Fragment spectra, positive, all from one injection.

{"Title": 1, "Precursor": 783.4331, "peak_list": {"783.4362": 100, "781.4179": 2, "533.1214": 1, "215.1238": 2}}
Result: Ion formula probably C35H68NaO17+. This ion alone may not settle the call. Retention time: 4.6 min.

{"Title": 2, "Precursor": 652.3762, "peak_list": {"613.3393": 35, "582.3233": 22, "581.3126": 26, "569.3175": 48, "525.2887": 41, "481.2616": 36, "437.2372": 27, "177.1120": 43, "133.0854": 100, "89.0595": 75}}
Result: By mass alone: 133.0854 C6H13O3+, 89.0595 C4H9O2+. Retention time: 4.2 min.

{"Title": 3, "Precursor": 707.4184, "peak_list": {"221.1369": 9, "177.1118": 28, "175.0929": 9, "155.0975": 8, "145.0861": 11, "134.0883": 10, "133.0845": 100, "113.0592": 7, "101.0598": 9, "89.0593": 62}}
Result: By mass alone: 145.0861 C7H13O3+, 113.0592 C6H9O2+, 101.0598 C5H9O2+, 89.0593 C4H9O2+. Retention time: 4.2 min.

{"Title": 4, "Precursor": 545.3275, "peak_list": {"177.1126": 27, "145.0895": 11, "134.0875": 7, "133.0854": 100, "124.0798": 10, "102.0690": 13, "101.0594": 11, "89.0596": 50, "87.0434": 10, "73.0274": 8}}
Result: By mass alone: 133.0854 C6H13O3+, 101.0594 C5H9O2+, 89.0596 C4H9O2+, 87.0434 C4H7O2+. Retention time: 4.4 min.

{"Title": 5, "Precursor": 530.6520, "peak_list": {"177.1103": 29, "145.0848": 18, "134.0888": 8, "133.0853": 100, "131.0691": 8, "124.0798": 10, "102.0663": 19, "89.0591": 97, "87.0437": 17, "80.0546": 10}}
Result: By mass alone: 133.0853 C6H13O3+, 102.0663 C3H8N3O+, 89.0591 C4H9O2+, 87.0437 C4H7O2+. Retention time: 4.3 min.

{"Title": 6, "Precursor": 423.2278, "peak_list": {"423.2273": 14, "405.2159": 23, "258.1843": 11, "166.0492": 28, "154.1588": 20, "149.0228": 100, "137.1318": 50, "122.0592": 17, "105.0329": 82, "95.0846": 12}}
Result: Ion C25H31N2O4+, likely [M+H]+ of C25H30N2O4; structure open. Class: Benzene and substituted derivatives. Retention time: 5.2 min.
Annotated peaks: 95.0846 C7H11+; 105.0329 C7H5O+; 122.0592 C7H8NO+; 137.1318 C10H17+; 149.0228 C8H5O3+; 154.1588 C10H20N+; 166.0492 C8H8NO3+; 258.1843 C17H24NO+; 405.2159 C25H29N2O3+ loss of H2O; 423.2273 precursor

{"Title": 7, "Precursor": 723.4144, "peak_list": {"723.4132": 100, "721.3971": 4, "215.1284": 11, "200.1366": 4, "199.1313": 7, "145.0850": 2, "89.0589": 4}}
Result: Ion formula probably C35H63O15+. A better scan would help confirm this. Retention time: 4.9 min.
Annotated peaks: 89.0589 C4H9O2+; 145.0850 C7H13O3+; 215.1284 C11H19O4+; 723.4132 precursor

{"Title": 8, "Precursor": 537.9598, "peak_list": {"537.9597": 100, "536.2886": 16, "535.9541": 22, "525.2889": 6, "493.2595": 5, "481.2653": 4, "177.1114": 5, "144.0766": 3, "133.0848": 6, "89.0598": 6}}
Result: By mass alone: 144.0766 C5H10N3O2+, 89.0598 C4H9O2+. Retention time: 4.3 min.

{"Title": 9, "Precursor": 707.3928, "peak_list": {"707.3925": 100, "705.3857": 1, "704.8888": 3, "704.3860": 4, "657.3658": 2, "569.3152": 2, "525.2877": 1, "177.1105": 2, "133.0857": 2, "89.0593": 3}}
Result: By mass alone: 133.0857 C6H13O3+, 89.0593 C4H9O2+. Retention time: 4.2 min.

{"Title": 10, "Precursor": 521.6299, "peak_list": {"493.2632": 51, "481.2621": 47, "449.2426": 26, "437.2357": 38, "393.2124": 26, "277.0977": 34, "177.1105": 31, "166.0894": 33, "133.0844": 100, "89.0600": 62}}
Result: By mass alone: 89.0600 C4H9O2+. Retention time: 4.3 min.

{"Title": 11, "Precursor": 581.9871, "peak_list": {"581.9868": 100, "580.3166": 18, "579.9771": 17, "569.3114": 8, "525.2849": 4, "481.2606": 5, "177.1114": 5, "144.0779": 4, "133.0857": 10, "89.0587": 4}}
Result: By mass alone: 133.0857 C6H13O3+. Retention time: 4.4 min.

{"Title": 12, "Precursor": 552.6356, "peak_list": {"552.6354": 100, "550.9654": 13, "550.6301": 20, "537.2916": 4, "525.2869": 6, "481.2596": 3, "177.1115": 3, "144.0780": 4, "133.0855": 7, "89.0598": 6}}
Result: By mass alone: 133.0855 C6H13O3+, 89.0598 C4H9O2+. Retention time: 4.4 min.

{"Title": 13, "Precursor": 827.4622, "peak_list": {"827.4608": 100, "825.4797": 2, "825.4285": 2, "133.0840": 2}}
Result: Ion formula probably C37H72NaO18+. This ion alone may not settle the call. Retention time: 4.7 min.

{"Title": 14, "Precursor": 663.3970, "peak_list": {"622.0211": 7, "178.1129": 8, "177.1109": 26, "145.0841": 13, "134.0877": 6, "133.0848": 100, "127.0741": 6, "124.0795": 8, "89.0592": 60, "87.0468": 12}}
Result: By mass alone: 89.0592 C4H9O2+. Retention time: 4.2 min.

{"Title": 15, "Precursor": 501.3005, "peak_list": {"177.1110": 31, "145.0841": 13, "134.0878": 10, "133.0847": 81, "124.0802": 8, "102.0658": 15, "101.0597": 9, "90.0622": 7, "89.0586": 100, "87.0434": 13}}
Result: By mass alone: 102.0658 C3H8N3O+, 101.0597 C5H9O2+, 87.0434 C4H7O2+. Retention time: 4.3 min.

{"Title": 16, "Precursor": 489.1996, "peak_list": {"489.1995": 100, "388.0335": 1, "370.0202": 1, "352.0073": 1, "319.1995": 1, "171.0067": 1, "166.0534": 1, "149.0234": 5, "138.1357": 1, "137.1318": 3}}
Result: Ion C26H30N2NaO6+, likely [M+Na]+ of C26H30N2O6; structure open. This ion alone may not settle the call. Retention time: 4.8 min.
Annotated peaks: 137.1318 C10H17+; 149.0234 C8H5O3+; 489.1995 precursor

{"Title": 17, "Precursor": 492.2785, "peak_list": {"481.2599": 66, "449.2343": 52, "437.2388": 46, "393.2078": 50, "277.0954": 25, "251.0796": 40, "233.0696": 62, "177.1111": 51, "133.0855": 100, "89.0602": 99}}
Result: By mass alone: 133.0855 C6H13O3+, 89.0602 C4H9O2+. Retention time: 4.3 min.

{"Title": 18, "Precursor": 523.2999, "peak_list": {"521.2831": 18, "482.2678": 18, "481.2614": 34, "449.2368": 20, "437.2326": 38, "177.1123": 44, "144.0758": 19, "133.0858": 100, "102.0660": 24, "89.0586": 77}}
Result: By mass alone: 133.0858 C6H13O3+, 102.0660 C3H8N3O+. Retention time: 4.3 min.

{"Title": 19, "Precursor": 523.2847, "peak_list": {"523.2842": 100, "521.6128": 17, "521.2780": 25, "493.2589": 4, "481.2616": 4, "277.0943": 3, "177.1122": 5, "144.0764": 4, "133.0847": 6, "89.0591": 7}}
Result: By mass alone: 144.0764 C5H10N3O2+, 89.0591 C4H9O2+. Retention time: 4.3 min.

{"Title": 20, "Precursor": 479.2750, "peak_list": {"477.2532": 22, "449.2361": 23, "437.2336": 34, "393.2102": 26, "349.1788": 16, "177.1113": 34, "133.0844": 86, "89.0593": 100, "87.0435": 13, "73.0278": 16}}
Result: By mass alone: 89.0593 C4H9O2+, 87.0435 C4H7O2+, 73.0278 C3H5O2+. Retention time: 4.2 min.

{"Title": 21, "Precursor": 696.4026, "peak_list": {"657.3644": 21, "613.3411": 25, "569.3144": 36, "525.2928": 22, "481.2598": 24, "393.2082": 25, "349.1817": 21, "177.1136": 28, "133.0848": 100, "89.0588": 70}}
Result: Ion formula probably C29H62NO17+. A better scan would help confirm this. Retention time: 4.2 min.
Annotated peaks: 89.0588 C4H9O2+; 133.0848 C6H13O3+; 349.1817 C26H23N+•; 569.3144 C26H49O13+; 613.3411 C28H53O14+ loss of CH9NO3

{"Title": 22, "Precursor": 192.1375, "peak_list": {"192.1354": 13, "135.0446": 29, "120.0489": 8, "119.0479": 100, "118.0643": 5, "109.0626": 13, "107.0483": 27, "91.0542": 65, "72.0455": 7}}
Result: Ion formula probably C12H18NO+. A better scan would help confirm this. Retention time: 4.8 min.

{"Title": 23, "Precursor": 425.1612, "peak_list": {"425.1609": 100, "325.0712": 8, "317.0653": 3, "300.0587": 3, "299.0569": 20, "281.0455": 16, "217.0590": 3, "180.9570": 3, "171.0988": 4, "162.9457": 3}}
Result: Likely metal adduct ion. Retention time: 4.5 min.

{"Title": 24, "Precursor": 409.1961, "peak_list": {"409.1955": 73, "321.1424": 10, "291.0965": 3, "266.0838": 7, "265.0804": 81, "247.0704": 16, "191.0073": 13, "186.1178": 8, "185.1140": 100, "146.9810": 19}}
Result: [M+Na]+ of C16H35O8P; best candidate, uncertain: bis[2-(2-butoxyethoxy)ethyl] hydrogen phosphate, CCCCOCCOCCOP(=O)(O)OCCOCCOCCCC. Class: Organic phosphoric acids and derivatives. Retention time: 4.5 min.
Chance of each structure for C16H35O8P [M+Na]+: bis[2-(2-butoxyethoxy)ethyl] hydrogen phosphate, CCCCOCCOCCOP(=O)(O)OCCOCCOCCCC: 0.69; something else: 0.31
Annotated peaks: 146.9810 C2H5NaO4P+; 185.1140 C8H18NaO3+; 191.0073 C4H9NaO5P+; 247.0704 C8H17NaO5P+; 265.0804 C8H19NaO6P+; 321.1424 C12H27NaO6P+ loss of C4H8O2; 409.1955 precursor

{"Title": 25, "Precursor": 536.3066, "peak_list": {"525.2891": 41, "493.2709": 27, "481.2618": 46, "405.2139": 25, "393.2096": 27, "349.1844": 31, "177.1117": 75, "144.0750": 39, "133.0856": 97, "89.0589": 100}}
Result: Ion formula probably C23H47NNaO11+. This ion alone may not settle the call. Retention time: 4.3 min.
Annotated peaks: 89.0589 C4H9O2+; 133.0856 C6H13O3+; 177.1117 C8H17O4+; 349.1844 C16H29O8+; 393.2096 C16H34NaO9+; 481.2618 C20H42NaO11+ loss of C3H5N

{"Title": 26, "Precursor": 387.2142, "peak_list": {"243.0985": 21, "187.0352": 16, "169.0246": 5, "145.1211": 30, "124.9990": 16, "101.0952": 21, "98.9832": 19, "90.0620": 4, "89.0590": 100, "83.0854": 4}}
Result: Likely bis[2-(2-butoxyethoxy)ethyl] hydrogen phosphate, CCCCOCCOCCOP(=O)(O)OCCOCCOCCCC (C16H35O8P, [M+H]+). Class: Organic phosphoric acids and derivatives. Retention time: 4.5 min.
Chance of each structure for C16H35O8P [M+H]+: bis[2-(2-butoxyethoxy)ethyl] hydrogen phosphate, CCCCOCCOCCOP(=O)(O)OCCOCCOCCCC: 0.70; something else: 0.30
Annotated peaks: 89.0590 C4H9O2+; 98.9832 H4O4P+; 101.0952 C6H13O+; 124.9990 C2H6O4P+; 145.1211 C8H17O2+; 243.0985 C8H20O6P+

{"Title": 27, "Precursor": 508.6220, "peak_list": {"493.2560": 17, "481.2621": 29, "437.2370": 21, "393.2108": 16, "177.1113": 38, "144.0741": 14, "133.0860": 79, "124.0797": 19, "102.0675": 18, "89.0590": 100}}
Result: By mass alone: 133.0860 C6H13O3+, 89.0590 C4H9O2+. Retention time: 4.3 min.

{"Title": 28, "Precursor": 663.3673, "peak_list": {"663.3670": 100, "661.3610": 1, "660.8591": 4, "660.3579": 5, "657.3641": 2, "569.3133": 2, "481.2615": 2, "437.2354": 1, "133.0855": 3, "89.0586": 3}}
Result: By mass alone: 133.0855 C6H13O3+. Retention time: 4.2 min.

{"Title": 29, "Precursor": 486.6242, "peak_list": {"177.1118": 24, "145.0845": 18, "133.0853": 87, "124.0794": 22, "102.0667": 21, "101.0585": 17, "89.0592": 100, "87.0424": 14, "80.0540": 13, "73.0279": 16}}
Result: By mass alone: 133.0853 C6H13O3+, 89.0592 C4H9O2+, 73.0279 C3H5O2+. Retention time: 4.3 min.

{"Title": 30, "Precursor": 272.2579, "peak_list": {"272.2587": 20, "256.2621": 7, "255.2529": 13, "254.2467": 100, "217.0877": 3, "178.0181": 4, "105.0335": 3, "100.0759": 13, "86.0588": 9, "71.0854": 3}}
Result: Ion C16H34NO2+, likely [M+H]+ of C16H33NO2; structure open. Retention time: 5.4 min.
Chance of each structure for C16H33NO2 [M+H]+: CCCCCCCCCCCCN1CCOC(O)C1 (in silico): 0.11; something else: 0.89
Annotated peaks: 100.0759 C5H10NO+; 254.2467 C16H32NO+ loss of H2O; 272.2587 precursor

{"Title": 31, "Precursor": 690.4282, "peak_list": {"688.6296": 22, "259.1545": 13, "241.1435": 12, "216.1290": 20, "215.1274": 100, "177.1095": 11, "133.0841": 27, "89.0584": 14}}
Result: Ion formula probably C31H64NO15+. This ion alone may not settle the call. Retention time: 4.6 min.
Annotated peaks: 215.1274 C11H19O4+; 241.1435 C13H21O4+; 259.1545 C13H23O5+

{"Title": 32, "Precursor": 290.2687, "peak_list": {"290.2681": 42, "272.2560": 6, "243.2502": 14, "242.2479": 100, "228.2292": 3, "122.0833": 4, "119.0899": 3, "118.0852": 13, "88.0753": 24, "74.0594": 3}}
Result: Ion formula C16H36NO3+; adduct and structure open. A better scan would help confirm this. Retention time: 5.3 min.
Chance of each structure for C16H35NO3 [M+H]+: N,N-bis(2-hydroxyethyl)dodecan-1-amine oxide, CCCCCCCCCCCC[N+]([O-])(CCO)CCO: 0.30; something else: 0.70
Annotated peaks: 88.0753 C4H10NO+; 118.0852 C5H12NO2+; 242.2479 C15H32NO+ loss of CH4O2; 290.2681 precursor

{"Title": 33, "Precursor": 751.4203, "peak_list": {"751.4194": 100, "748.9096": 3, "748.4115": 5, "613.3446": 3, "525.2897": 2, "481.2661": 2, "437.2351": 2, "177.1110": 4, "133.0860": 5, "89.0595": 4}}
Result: By mass alone: 133.0860 C6H13O3+, 89.0595 C4H9O2+. Retention time: 4.3 min.

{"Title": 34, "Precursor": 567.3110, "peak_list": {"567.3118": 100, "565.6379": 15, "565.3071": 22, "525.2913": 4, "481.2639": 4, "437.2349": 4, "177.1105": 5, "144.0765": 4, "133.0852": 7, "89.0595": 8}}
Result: By mass alone: 144.0765 C5H10N3O2+, 89.0595 C4H9O2+. Retention time: 4.4 min.

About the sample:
Source given for the study: Marine Sediment
MS platform: impact
This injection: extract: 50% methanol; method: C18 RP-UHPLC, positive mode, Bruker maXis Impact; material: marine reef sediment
Data set: SEED Sediment Samples Dec 2018
